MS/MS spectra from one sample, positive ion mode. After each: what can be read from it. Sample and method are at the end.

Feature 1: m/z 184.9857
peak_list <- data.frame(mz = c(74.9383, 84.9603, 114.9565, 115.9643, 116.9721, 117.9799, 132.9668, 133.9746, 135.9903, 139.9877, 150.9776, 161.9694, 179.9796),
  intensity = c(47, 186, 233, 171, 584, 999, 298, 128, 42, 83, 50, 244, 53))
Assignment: Reads as inorganic or metal-containing ion. tR 283 s.

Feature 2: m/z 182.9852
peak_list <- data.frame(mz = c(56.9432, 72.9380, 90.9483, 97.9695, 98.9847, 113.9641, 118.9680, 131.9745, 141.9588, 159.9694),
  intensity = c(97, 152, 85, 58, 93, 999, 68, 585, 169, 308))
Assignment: Reads as inorganic or metal-containing ion. tR 281 s.

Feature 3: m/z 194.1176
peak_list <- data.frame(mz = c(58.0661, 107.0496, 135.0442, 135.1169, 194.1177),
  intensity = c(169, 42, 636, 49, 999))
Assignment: C11H16NO2+; most likely C11H16NO2 as [M]+. No structure assigned. tR 291 s.
Peaks:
- 58.0661: C3H8N+ (loss of C8H8O2)
- 107.0496: C7H7O+ (loss of C4H9NO)
- 135.0442: C8H7O2+ (loss of C3H9N)
- 135.1169: C10H15+ (loss of CHNO2)
- 194.1177: C11H16NO2+ (precursor)
Possible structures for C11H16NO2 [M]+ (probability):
- (4-carboxyphenyl)methyl-trimethylazanium, C[N+](C)(C)Cc1ccc(C(=O)O)cc1 (0.57)
- (3-carboxyphenyl)methyl-trimethylazanium, C[N+](C)(C)Cc1cccc(C(=O)O)c1 (0.06)
- none of these (0.37)

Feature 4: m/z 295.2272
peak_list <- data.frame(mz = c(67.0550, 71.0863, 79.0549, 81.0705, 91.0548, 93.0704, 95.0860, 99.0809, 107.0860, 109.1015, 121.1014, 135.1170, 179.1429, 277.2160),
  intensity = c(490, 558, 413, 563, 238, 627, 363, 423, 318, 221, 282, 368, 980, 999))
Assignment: C18H31O3+; most likely C18H30O3 as [M+H]+. No structure assigned. tR 290 s.
Peaks:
- 67.0550: C5H7+
- 71.0863: C5H11+
- 79.0549: C6H7+
- 81.0705: C6H9+
- 91.0548: C7H7+
- 93.0704: C7H9+
- 95.0860: C7H11+
- 99.0809: C6H11O+ (loss of C12H20O2)
- 107.0860: C8H11+ (loss of C10H20O3)
- 109.1015: C8H13+ (loss of C10H18O3)
- 121.1014: C9H13+ (loss of C9H18O3)
- 135.1170: C10H15+ (loss of C8H16O3)
- 179.1429: C12H19O+ (loss of C6H12O2)

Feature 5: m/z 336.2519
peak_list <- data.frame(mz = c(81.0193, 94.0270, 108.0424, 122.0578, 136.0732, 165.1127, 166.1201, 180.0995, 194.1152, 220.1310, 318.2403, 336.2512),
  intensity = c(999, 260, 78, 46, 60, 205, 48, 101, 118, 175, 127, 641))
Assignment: C18H35NNaO3+; most likely C18H35NO3 as [M+Na]+. No structure assigned. tR 278 s.
Peaks:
- 94.0270: C3H5NNaO+
- 108.0424: C4H7NNaO+
- 122.0578: C5H9NNaO+
- 136.0732: C6H11NNaO+
- 166.1201: C8H17NNaO+ (loss of C10H18O2)
- 180.0995: C8H15NNaO2+ (loss of C10H20O)
- 194.1152: C9H17NNaO2+ (loss of C9H18O)
- 220.1310: C11H19NNaO2+ (loss of C7H16O)
- 318.2403: C18H33NNaO2+ (loss of H2O)
- 336.2512: C18H35NNaO3+ (precursor)

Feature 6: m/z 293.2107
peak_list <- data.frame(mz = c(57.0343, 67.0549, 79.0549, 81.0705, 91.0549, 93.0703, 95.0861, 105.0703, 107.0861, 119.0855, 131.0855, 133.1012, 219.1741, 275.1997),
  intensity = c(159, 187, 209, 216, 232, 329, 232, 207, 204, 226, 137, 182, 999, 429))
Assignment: The ion is C18H29O3+. tR 270 s.
Peaks:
- 57.0343: C3H5O+
- 67.0549: C5H7+
- 79.0549: C6H7+
- 81.0705: C6H9+
- 91.0549: C7H7+
- 93.0703: C7H9+
- 95.0861: C7H11+ (loss of C11H18O3)
- 105.0703: C8H9+ (loss of C10H20O3)
- 107.0861: C8H11+ (loss of C10H18O3)
- 119.0855: C9H11+ (loss of C9H18O3)
- 131.0855: C10H11+ (loss of C8H18O3)
- 133.1012: C10H13+ (loss of C8H16O3)

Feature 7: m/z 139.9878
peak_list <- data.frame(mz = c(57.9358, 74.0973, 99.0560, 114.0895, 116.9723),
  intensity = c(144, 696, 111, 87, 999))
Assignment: Reads as inorganic or metal-containing ion. This scan alone may not settle the call. tR 283 s.

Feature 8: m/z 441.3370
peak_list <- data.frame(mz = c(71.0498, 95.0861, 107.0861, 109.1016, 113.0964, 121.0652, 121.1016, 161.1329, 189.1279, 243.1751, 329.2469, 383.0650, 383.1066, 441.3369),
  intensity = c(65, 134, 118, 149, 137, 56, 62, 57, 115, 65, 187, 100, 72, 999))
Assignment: The ion is C29H45O3+. tR 277 s.
Peaks:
- 71.0498: C4H7O+
- 95.0861: C7H11+
- 107.0861: C8H11+
- 109.1016: C8H13+
- 113.0964: C7H13O+
- 121.0652: C8H9O+
- 121.1016: C9H13+
- 161.1329: C12H17+
- 189.1279: C13H17O+
- 243.1751: C17H23O+ (loss of C12H22O2)
- 441.3369: C29H45O3+ (precursor)

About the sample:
Species: Bagassa guianensis
Acquired on: Q Exactive
Preparation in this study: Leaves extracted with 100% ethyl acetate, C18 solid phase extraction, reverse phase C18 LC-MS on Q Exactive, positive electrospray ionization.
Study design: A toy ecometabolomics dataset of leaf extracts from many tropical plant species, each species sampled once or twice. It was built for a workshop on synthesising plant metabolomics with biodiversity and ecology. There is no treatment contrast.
Material: leaves
Method: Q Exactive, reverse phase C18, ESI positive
Extract: ethyl acetate (100%)
Data set: sdiv ecometabolomics toydataset
Repository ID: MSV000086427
